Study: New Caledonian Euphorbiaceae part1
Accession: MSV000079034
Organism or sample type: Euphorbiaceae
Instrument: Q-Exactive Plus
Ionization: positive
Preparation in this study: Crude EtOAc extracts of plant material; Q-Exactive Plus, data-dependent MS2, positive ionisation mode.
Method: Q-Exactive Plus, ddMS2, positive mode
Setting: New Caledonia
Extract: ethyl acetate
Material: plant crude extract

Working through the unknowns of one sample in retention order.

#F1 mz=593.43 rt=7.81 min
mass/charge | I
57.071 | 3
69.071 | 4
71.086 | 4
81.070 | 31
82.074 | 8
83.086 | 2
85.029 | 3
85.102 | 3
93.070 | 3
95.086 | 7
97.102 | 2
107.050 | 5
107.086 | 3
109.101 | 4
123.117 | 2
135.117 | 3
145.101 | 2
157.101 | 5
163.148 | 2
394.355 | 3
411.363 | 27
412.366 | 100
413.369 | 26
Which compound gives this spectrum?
By mass alone: 107.050 C7H7O+, 95.086 C7H11+, 81.070 C6H9+.

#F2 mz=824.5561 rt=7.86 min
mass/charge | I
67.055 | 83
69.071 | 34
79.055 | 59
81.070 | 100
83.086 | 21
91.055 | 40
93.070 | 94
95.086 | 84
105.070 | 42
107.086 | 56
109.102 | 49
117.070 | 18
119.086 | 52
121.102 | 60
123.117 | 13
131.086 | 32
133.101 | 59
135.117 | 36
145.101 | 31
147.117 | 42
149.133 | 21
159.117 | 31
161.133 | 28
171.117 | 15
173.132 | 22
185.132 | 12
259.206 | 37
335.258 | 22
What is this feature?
By mass alone: 173.132 C13H17+, 171.117 C13H15+, 161.133 C12H17+, 159.117 C12H15+, 149.133 C11H17+, 147.117 C11H15+, 145.101 C11H13+, 131.086 C10H11+, 123.117 C9H15+, 119.086 C9H11+, 117.070 C9H9+, 109.102 C8H13+, 107.086 C8H11+, 105.070 C8H9+, 95.086 C7H11+, 93.070 C7H9+, 91.055 C7H7+, 83.086 C6H11+, 81.070 C6H9+, 79.055 C6H7+, 67.055 C5H7+. Possible markers: 91.055 (benzyl or tropylium).

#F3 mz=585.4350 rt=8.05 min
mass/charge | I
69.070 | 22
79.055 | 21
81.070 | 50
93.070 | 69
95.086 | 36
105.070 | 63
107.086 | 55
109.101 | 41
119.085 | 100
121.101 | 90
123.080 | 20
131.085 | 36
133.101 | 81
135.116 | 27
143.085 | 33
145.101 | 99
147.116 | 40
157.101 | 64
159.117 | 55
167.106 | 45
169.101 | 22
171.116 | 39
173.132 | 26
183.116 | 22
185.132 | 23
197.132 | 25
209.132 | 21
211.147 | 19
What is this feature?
By mass alone: 173.132 C13H17+, 169.101 C13H13+, 159.117 C12H15+, 157.101 C12H13+, 145.101 C11H13+, 143.085 C11H11+, 131.085 C10H11+, 123.080 C8H11O+, 119.085 C9H11+, 109.101 C8H13+, 107.086 C8H11+, 105.070 C8H9+, 95.086 C7H11+, 93.070 C7H9+, 81.070 C6H9+, 79.055 C6H7+, 69.070 C5H9+.

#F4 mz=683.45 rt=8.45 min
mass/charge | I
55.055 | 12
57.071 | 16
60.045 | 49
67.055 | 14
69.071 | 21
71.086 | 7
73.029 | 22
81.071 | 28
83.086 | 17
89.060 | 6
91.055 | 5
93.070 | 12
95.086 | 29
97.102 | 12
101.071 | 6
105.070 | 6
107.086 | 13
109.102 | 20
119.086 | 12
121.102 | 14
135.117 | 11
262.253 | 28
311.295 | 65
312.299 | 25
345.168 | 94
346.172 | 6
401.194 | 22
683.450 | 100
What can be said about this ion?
By mass alone: 119.086 C9H11+, 109.102 C8H13+, 107.086 C8H11+, 105.070 C8H9+, 101.071 C4H9N2O+, 97.102 C7H13+, 95.086 C7H11+, 93.070 C7H9+, 91.055 C7H7+, 89.060 C4H9O2+, 83.086 C6H11+, 81.071 C6H9+, 71.086 C5H11+, 67.055 C5H7+, 57.071 C4H9+, 55.055 C4H7+.

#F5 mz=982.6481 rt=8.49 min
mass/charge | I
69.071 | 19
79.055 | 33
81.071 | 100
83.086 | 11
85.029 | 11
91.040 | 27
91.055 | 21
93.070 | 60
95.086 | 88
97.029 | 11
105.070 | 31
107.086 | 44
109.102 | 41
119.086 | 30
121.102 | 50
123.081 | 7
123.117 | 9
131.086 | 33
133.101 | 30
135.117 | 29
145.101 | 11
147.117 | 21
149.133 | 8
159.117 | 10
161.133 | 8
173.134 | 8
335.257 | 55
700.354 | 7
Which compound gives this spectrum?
By mass alone: 161.133 C12H17+, 159.117 C12H15+, 149.133 C11H17+, 147.117 C11H15+, 145.101 C11H13+, 131.086 C10H11+, 123.117 C9H15+, 123.081 C8H11O+, 119.086 C9H11+, 109.102 C8H13+, 107.086 C8H11+, 105.070 C8H9+, 97.029 C5H5O2+, 95.086 C7H11+, 93.070 C7H9+, 91.055 C7H7+, 91.040 C3H7O3+, 85.029 C4H5O2+, 83.086 C6H11+, 81.071 C6H9+, 79.055 C6H7+, 69.071 C5H9+. Possible markers: 91.055 (benzyl or tropylium).

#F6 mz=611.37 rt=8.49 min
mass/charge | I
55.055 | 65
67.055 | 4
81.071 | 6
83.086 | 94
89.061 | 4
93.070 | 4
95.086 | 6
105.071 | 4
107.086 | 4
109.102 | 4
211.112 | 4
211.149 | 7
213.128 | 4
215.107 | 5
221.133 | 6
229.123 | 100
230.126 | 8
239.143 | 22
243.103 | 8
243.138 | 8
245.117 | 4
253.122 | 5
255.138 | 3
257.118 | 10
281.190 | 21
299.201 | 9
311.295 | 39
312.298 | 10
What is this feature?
By mass alone: 95.086 C7H11+, 83.086 C6H11+, 81.071 C6H9+.

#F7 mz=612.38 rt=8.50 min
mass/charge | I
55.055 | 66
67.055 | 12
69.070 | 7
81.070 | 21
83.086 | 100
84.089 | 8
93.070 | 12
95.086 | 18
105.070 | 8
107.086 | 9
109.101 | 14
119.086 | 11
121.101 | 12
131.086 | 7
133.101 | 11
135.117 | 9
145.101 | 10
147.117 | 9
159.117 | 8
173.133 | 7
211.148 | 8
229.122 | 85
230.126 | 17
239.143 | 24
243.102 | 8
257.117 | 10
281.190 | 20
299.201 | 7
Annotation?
By mass alone: 173.133 C13H17+, 159.117 C12H15+, 147.117 C11H15+, 145.101 C11H13+, 131.086 C10H11+, 119.086 C9H11+, 109.101 C8H13+, 107.086 C8H11+, 105.070 C8H9+, 95.086 C7H11+, 93.070 C7H9+, 83.086 C6H11+, 81.070 C6H9+, 69.070 C5H9+, 67.055 C5H7+.

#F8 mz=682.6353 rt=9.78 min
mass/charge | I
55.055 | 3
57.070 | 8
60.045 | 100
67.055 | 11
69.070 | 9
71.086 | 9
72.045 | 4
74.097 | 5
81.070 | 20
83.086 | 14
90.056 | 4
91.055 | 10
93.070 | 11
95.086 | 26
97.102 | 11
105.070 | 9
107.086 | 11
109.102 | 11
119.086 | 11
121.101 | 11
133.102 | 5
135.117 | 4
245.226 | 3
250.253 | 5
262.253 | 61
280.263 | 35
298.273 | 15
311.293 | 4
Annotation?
By mass alone: 119.086 C9H11+, 109.102 C8H13+, 107.086 C8H11+, 105.070 C8H9+, 97.102 C7H13+, 95.086 C7H11+, 93.070 C7H9+, 91.055 C7H7+, 83.086 C6H11+, 81.070 C6H9+, 74.097 C4H12N+, 71.086 C5H11+, 69.070 C5H9+, 67.055 C5H7+, 60.045 C2H6NO+, 57.070 C4H9+.

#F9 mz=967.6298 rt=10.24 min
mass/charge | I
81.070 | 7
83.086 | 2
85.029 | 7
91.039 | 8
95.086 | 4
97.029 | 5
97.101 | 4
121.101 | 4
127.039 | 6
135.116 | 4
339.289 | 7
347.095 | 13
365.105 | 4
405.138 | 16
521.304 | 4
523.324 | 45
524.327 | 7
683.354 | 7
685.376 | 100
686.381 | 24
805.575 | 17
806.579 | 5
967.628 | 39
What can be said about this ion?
By mass alone: 127.039 C6H7O3+, 91.039 C3H7O3+, 85.029 C4H5O2+, 81.070 C6H9+.

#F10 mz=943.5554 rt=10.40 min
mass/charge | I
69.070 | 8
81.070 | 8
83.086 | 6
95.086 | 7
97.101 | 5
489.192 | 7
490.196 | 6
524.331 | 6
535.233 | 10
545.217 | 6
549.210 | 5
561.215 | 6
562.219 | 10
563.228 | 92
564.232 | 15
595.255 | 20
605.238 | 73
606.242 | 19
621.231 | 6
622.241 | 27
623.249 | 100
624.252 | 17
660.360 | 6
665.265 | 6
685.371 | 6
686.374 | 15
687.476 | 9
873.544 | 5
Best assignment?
By mass alone: 97.101 C7H13+, 95.086 C7H11+, 83.086 C6H11+, 81.070 C6H9+, 69.070 C5H9+.

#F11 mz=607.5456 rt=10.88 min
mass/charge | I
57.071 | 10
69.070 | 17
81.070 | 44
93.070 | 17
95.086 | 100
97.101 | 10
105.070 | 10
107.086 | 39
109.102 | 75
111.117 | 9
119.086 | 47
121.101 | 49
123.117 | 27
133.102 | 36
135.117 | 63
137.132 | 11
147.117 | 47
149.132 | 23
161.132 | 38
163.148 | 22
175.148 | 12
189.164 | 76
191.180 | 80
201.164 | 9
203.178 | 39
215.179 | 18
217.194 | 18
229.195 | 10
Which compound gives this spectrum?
By mass alone: 163.148 C12H19+, 149.132 C11H17+, 147.117 C11H15+, 137.132 C10H17+, 123.117 C9H15+, 119.086 C9H11+, 111.117 C8H15+, 109.102 C8H13+, 107.086 C8H11+, 105.070 C8H9+, 97.101 C7H13+, 95.086 C7H11+, 93.070 C7H9+, 81.070 C6H9+, 69.070 C5H9+, 57.071 C4H9+.
